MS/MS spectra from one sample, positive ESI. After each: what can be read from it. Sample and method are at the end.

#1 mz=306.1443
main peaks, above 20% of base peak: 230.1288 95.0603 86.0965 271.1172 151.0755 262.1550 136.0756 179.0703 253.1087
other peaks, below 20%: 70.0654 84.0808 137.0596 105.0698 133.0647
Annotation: Best ion formula, uncertain: C15H20N3O4+. Estimated probability 0.53. RT 1.8 min.
Annotated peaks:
70.0654: C4H8N+
84.0808: C5H10N+
86.0965: C5H12N+
95.0603: C5H7N2+
105.0698: C8H9+
133.0647: C9H9O+
136.0756: C8H10NO+
137.0596: C8H9O2+
151.0755: C9H11O2+
179.0703: C10H11O3+
230.1288: C13H16N3O+
262.1550: C14H20N3O2+

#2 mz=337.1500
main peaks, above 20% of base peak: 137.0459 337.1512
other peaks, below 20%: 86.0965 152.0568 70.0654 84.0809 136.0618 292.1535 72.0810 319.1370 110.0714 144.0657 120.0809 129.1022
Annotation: Likely formula C15H20N4O5 ([M+H]+, ion C15H21N4O5+). Estimated probability 0.81. RT 1.8 min.
Annotated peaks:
70.0654: C4H8N+
72.0810: C4H10N+
84.0809: C5H10N+
86.0965: C5H12N+
110.0714: C5H8N3+
120.0809: C8H10N+
129.1022: C6H13N2O+
137.0459: C5H5N4O+
144.0657: C6H10NO3+
337.1512: C15H21N4O5+ precursor

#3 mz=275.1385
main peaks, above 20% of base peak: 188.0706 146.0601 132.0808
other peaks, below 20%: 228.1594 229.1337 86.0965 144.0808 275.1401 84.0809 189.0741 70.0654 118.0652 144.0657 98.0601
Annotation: [M+H]+ of C15H18N2O3; a weak lead is 3-(1H-indol-3-yl)-2-(2-methylpropanamido)propanoic acid, CC(C)C(=O)NC(Cc1c[nH]c2ccccc12)C(=O)O or something close to it. Estimated probability 0.52. RT 1.8 min.
Annotated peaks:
70.0654: C4H8N+
84.0809: C5H10N+
86.0965: C5H12N+
98.0601: C5H8NO+
118.0652: C8H8N+
132.0808: C9H10N+
144.0657: C6H10NO3+
144.0808: C10H10N+
146.0601: C9H8NO+
188.0706: C11H10NO2+
229.1337: C14H17N2O+
275.1401: C15H19N2O3+ precursor

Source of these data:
Source given for the study: environmental samples
MS platform: Q Exactive
Study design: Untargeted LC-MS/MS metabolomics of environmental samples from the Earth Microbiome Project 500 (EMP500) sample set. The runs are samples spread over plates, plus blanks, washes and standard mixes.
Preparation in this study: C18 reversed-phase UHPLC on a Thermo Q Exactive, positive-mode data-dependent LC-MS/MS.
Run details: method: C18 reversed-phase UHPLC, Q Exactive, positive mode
Data set: EMP 500 Metabolomics
Tags: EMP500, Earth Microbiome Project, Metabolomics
